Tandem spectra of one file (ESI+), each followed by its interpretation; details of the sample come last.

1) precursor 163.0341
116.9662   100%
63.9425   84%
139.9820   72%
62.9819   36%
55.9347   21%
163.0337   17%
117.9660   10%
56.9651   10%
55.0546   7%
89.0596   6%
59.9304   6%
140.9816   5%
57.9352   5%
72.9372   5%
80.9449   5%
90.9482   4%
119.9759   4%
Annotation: Reads as inorganic or metal-containing ion. Estimated probability 0.80. Retention 2.7 min.

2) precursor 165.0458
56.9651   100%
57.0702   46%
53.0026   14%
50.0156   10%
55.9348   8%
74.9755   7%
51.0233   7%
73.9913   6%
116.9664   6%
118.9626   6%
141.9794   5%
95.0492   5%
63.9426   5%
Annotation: Fragments with one fitting formula: 51.0233 C4H3+. No confident formula. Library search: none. Retention 2.7 min.

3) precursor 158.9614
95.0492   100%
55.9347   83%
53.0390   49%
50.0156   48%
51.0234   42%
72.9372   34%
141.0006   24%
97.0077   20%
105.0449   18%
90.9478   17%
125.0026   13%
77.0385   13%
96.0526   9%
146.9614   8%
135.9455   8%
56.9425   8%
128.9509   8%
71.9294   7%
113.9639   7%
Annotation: Likely iron adduct ion: FeC3H5NO3+. Estimated probability 0.97. Retention 2.7 min.

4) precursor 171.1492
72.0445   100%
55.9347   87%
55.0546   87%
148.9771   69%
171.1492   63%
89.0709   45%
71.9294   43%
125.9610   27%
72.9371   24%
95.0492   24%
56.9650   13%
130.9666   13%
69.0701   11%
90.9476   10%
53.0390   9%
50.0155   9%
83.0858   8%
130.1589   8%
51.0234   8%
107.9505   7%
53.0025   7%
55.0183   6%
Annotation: Likely formula C9H18N2O ([M+H]+, ion C9H19N2O+). Retention 2.7 min.

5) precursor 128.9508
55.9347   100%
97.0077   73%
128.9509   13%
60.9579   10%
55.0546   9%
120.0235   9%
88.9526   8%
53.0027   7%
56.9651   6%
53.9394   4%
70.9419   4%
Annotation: Likely iron adduct ion: FeC2H3NO2+. Estimated probability 0.97. Retention 2.8 min.

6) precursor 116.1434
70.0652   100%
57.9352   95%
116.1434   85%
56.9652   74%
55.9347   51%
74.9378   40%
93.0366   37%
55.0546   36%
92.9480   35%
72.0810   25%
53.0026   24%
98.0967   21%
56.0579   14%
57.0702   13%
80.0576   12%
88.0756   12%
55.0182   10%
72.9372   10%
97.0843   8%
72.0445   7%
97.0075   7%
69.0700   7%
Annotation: Mass differences fit C3H9N to 57.0702. Fragments with one fitting formula: 72.0810 C4H10N+, 57.0702 C4H9+. No confident formula. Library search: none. Retention 2.8 min.

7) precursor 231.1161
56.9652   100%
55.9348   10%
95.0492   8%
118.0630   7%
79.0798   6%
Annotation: Reads as inorganic or metal-containing ion. This scan alone may not settle the call. Estimated probability 0.78. Retention 2.8 min.

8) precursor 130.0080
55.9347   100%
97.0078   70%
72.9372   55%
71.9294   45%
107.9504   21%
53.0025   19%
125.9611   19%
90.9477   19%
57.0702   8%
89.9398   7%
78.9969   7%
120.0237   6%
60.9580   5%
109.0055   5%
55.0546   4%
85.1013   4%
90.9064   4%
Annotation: Reads as inorganic or metal-containing ion. Estimated probability 0.80. Retention 2.8 min.

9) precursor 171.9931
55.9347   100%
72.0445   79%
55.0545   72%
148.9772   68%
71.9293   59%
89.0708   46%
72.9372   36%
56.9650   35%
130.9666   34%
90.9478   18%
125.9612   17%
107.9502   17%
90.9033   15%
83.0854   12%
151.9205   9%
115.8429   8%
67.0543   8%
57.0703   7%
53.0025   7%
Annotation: Reads as inorganic or metal-containing ion. Estimated probability 0.80. Retention 2.8 min.

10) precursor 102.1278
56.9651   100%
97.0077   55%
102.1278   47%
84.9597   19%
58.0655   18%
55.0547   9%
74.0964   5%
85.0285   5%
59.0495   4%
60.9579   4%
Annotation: Likely formula C6H15N ([M+H]+, ion C6H16N+). Much of the strong signal is not assigned to this ion. Retention 2.8 min.

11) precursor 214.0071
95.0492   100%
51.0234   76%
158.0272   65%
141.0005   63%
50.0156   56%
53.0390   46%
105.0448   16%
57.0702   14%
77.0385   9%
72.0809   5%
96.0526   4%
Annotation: No confident formula. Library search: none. Retention 2.8 min.

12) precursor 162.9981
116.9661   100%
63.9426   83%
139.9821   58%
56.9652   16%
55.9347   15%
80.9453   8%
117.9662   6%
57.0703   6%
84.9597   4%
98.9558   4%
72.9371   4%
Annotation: Reads as inorganic or metal-containing ion. Estimated probability 0.80. Retention 2.8 min.

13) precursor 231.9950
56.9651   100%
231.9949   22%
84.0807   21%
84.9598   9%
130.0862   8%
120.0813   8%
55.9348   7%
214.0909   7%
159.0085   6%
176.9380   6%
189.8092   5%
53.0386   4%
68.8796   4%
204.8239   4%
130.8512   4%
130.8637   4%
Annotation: Reads as inorganic or metal-containing ion. Estimated probability 0.80. Retention 2.8 min.

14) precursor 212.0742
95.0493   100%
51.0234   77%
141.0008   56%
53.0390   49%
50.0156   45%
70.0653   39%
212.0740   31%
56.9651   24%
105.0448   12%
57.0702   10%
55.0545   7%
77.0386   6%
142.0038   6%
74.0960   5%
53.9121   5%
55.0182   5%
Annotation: Ion formula probably C10H14NO2S+. Estimated probability 0.54. Retention 2.8 min.
Chance of each structure for C10H13NO2S [M+H]+: 1-(benzenesulfonyl)pyrrolidine, O=S(=O)(c1ccccc1)N1CCCC1 0.44 | other 0.56
Peak assignments: 50.0156 C4H2+• | 51.0234 C4H3+ | 53.0390 C4H5+ | 55.0182 C3H3O+ | 55.0545 C4H7+ | 57.0702 C4H9+ | 70.0653 C4H8N+ | 77.0386 C6H5+ | 95.0493 C6H7O+ | 141.0008 C6H5O2S+ | 212.0740 precursor

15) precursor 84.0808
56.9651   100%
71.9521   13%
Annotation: Composition C5H10N+; not identified further. This scan alone may not settle the call. Much of the strong signal is not assigned to this ion. Retention 2.8 min.

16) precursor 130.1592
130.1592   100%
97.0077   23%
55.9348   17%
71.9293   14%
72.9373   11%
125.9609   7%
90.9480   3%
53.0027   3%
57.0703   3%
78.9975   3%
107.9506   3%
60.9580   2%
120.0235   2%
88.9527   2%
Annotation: Ion formula probably C8H20N+. The call may need more than this one scan. Retention 2.8 min.

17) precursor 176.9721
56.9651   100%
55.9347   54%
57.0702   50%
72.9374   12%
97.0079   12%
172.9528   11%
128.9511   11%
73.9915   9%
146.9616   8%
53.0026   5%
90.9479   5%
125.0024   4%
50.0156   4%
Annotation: Reads as inorganic or metal-containing ion. Estimated probability 0.80. Retention 2.8 min.

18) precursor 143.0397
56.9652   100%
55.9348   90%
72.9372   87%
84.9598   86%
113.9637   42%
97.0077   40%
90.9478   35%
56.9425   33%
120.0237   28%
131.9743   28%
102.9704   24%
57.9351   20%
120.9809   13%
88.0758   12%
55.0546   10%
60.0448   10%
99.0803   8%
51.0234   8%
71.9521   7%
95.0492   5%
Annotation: No confident formula. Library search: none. Retention 2.8 min.

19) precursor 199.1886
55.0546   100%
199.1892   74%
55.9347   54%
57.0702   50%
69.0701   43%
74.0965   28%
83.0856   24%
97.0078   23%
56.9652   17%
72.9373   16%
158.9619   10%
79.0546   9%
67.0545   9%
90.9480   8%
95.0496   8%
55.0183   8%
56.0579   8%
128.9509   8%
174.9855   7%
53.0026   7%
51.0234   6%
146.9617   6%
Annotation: Fragments with one fitting formula: 74.0965 C4H12N+. No confident formula. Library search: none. Retention 2.8 min.

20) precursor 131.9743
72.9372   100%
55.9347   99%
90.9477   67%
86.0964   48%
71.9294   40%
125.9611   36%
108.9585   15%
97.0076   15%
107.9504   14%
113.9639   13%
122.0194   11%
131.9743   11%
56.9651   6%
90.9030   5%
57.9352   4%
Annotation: Reads as inorganic or metal-containing ion. Estimated probability 0.80. Retention 2.8 min.

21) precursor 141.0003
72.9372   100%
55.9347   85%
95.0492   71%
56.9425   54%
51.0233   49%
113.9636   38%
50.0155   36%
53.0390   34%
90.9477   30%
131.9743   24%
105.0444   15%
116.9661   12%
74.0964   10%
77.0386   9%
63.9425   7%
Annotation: Composition C6H5O2S+; not identified further. Much of the strong signal is not assigned to this ion. Retention 2.9 min.

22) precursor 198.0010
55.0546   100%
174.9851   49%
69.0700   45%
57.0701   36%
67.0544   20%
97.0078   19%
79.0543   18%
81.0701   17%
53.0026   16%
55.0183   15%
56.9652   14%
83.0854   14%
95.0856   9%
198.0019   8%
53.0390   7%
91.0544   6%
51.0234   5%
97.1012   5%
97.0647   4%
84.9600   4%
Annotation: No confident formula. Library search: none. Retention 2.9 min.

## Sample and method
Sample origin: Homo sapiens
Acquired on: Q Exactive
Clinical group: first episode psychosis
Material: plasma
Study: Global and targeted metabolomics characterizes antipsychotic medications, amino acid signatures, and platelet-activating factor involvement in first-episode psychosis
